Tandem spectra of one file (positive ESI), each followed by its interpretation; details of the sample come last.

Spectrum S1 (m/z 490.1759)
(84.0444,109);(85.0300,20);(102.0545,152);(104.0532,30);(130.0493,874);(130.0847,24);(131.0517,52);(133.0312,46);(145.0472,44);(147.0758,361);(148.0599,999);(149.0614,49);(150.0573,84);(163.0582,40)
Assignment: Likely magnesium adduct ion: MgC17H30N4O11+. Retention 0.3 min.

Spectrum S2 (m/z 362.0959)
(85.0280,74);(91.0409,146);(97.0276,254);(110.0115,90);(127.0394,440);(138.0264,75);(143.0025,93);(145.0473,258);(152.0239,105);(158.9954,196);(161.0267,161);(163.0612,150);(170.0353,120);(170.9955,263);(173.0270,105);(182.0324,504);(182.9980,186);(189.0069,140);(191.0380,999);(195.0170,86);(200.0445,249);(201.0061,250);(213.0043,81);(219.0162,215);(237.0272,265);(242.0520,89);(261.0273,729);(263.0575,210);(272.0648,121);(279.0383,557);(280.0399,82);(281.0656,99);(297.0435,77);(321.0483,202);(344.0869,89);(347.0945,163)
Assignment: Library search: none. No formula scored well. Precursor loses C6H10O5 to 200.0445, C6H12O6 to 182.0324. By mass alone: 127.0394 C6H7O3+, 85.0280 C4H5O2+. Retention 0.4 min.

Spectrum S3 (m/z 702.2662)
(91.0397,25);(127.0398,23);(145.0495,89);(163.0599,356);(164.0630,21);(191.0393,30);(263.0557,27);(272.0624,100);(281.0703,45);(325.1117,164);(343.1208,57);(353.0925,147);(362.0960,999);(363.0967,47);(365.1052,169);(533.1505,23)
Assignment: Ion formula probably C24H48NO22+. This ion alone may not settle the call. Retention 0.6 min.

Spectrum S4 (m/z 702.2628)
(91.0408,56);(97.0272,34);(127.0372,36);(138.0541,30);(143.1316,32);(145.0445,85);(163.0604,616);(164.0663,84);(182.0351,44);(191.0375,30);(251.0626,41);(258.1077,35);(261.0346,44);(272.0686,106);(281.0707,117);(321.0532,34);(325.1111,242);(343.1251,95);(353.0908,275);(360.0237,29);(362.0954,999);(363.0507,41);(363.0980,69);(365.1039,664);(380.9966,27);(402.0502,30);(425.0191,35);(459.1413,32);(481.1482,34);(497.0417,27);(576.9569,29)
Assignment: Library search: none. No formula scored well. Retention 0.7 min.

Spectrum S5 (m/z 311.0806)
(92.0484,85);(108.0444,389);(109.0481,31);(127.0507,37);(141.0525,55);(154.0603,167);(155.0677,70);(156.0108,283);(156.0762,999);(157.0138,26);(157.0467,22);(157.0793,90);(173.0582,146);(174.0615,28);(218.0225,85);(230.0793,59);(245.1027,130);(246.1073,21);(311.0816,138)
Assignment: [M+H]+ of C12H14N4O4S, probably Sulfadimethoxine, COc1cc(NS(=O)(=O)c2ccc(N)cc2)nc(OC)n1. Likely class: Benzene and substituted derivatives. Retention 3.9 min.
Peak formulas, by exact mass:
  m/z 92.0484 C6H6N+
  m/z 108.0444 C6H6NO+
  m/z 154.0603 C6H8N3O2+
  m/z 156.0108 C6H6NO2S+
  m/z 156.0762 C6H10N3O2+
  m/z 173.0582 C9H7N3O+•
  m/z 218.0225 C6H8N3O4S+ loss of C6H7N
  m/z 245.1027 C12H13N4O2+ loss of H2O2S
  m/z 311.0816 C12H15N4O4S+ precursor
Structure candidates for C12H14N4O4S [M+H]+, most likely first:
  Sulfadimethoxine, COc1cc(NS(=O)(=O)c2ccc(N)cc2)nc(OC)n1 (0.78)
  sulphamoprine, COc1cc(OC)nc(NS(=O)(=O)c2ccc(N)cc2)n1 (0.09)
  Sulfadoxine, COc1ncnc(NS(=O)(=O)c2ccc(N)cc2)c1OC (0.05)
  other (0.08)

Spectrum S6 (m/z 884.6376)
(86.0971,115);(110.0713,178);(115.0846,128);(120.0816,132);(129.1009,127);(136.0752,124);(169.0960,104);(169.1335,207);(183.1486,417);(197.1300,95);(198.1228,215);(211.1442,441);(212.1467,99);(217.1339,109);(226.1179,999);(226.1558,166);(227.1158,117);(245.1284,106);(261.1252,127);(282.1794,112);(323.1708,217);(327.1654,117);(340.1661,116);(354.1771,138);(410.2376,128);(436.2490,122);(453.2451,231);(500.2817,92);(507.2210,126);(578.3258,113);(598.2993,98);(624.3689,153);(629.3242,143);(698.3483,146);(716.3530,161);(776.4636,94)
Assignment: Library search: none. No formula scored well. By mass alone: 169.1335 C9H17N2O+, 86.0971 C5H12N+. Retention 5.0 min.

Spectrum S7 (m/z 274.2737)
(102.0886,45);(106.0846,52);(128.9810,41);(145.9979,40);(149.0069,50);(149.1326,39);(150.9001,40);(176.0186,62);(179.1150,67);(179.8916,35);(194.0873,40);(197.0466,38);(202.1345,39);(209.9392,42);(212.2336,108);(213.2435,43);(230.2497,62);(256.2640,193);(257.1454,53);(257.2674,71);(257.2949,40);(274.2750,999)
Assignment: Ion C16H36NO2+, likely [M+H]+ of C16H35NO2; structure open. Retention 5.3 min.

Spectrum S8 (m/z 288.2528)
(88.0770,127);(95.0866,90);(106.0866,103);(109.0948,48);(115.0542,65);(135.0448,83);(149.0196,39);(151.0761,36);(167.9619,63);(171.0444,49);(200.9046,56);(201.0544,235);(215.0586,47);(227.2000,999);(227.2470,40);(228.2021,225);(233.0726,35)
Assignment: Tentatively Lauryl diethanolamide, CCCCCCCCCCCC(=O)N(CCO)CCO or a related isomer (C16H33NO3, [M+H]+). Likely class: Fatty Acyls. This scan alone may not settle the call. Retention 5.6 min.
Peak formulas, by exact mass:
  m/z 106.0866 C4H12NO2+
  m/z 227.2000 C14H27O2+ loss of C2H7NO
Structure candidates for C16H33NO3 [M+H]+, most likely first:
  Lauryl diethanolamide, CCCCCCCCCCCC(=O)N(CCO)CCO (0.53)
  2-(2-hydroxyethylamino)ethyl dodecanoate, CCCCCCCCCCCC(=O)OCCNCCO (0.07)
  other (0.40)

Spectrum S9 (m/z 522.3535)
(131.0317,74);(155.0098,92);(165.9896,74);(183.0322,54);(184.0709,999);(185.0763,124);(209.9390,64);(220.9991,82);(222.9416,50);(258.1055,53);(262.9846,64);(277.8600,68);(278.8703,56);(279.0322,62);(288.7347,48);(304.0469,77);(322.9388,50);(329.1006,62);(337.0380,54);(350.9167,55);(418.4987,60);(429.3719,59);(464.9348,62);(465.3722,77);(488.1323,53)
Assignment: Composition C26H53NO7P+; not identified further. Retention 6.6 min.

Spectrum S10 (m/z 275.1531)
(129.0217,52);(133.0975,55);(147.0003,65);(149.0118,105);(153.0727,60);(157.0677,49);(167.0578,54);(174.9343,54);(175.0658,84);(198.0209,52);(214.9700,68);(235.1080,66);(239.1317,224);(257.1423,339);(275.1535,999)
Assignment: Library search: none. No formula scored well. Precursor loses H2O to 257.1423, 2 H2O to 239.1317. Retention 7.0 min.

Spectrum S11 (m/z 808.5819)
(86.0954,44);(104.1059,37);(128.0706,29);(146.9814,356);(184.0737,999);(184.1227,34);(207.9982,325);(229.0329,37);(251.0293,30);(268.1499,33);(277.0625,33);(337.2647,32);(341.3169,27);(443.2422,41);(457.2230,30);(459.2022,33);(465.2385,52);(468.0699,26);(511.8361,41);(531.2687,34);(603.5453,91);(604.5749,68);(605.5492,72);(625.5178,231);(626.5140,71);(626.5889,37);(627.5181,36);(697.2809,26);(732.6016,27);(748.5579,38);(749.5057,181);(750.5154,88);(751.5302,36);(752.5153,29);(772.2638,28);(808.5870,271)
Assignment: Ion formula probably C44H84NNaO8P+. Likely class: Glycerophospholipids. Retention 8.2 min.
Peak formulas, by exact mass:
  m/z 86.0954 C5H12N+
  m/z 146.9814 C2H5NaO4P+
  m/z 207.9982 C3H8NNaO6P+
  m/z 465.2385 C23H39NaO6P+
  m/z 749.5057 C41H75NaO8P+ loss of C3H9N
  m/z 808.5870 C44H84NNaO8P+ precursor

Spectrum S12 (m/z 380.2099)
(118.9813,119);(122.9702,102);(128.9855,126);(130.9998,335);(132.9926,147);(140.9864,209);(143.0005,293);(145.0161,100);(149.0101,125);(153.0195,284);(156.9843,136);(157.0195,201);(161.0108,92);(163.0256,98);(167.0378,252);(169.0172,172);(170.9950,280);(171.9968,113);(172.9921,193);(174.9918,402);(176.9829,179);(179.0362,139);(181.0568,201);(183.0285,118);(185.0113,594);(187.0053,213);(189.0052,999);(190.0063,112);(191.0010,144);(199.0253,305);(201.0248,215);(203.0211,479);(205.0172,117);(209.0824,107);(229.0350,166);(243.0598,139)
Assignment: Reads as metal adduct ion. Retention 8.5 min.

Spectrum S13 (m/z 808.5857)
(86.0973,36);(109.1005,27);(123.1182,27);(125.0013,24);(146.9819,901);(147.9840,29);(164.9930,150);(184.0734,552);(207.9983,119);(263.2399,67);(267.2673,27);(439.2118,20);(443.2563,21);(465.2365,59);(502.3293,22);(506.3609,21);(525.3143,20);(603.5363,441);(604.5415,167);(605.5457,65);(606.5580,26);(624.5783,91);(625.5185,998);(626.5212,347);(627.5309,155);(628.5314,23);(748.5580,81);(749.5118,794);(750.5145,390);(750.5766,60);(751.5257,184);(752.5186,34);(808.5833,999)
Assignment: Composition C44H84NNaO8P+; not identified further. Likely class: Glycerophospholipids. Retention 8.5 min.
Peak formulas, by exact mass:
  m/z 146.9819 C2H5NaO4P+
  m/z 164.9930 C2H7NaO5P+
  m/z 207.9983 C3H8NNaO6P+
  m/z 465.2365 C23H39NaO6P+
  m/z 748.5580 C42H80NNaO6P+ loss of C2H4O2
  m/z 749.5118 C41H75NaO8P+ loss of C3H9N
  m/z 751.5257 C41H77NaO8P+ loss of C3H7N
  m/z 808.5833 C44H84NNaO8P+ precursor

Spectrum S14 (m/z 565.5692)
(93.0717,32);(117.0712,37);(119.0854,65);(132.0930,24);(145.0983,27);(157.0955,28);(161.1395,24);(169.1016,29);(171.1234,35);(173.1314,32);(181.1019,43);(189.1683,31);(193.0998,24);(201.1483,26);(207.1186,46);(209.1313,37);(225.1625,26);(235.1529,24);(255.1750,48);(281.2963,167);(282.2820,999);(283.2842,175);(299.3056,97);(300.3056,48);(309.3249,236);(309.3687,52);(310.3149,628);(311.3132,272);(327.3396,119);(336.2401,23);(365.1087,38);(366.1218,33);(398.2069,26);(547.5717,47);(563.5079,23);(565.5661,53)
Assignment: Ion formula probably C36H73N2O2+. This scan alone may not settle the call. Much of the strong signal is not assigned to this ion. Retention 9.2 min.

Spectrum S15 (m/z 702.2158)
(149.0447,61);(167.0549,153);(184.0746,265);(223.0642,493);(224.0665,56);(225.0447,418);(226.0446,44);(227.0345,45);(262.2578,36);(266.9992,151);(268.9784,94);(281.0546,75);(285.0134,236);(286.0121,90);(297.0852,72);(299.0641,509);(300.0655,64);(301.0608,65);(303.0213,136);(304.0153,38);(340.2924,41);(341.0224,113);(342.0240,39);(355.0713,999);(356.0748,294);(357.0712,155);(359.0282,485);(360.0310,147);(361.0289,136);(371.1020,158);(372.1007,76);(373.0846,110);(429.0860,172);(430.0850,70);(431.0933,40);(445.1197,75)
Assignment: Reads as siloxane background ion. Retention 9.5 min.

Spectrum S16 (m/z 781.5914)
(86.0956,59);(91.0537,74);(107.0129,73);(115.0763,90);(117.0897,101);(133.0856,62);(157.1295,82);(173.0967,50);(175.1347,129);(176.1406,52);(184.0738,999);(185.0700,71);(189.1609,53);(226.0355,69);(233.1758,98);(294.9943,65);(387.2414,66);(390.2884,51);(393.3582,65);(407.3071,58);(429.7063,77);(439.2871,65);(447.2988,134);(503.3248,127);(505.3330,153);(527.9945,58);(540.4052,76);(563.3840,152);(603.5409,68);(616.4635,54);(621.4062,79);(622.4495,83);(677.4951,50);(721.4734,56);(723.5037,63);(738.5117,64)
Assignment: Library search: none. No formula scored well. By mass alone: 133.0856 C6H13O3+, 91.0537 C7H7+, 86.0956 C5H12N+. Retention 9.7 min.

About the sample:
Source: Homo sapiens
MS platform: maXis
This injection: clinical group: healthy; material: breast milk; extract: methanol-water (4:1); method: positive ESI, C18 RP-UPLC, maXis Impact, 10 uL injection
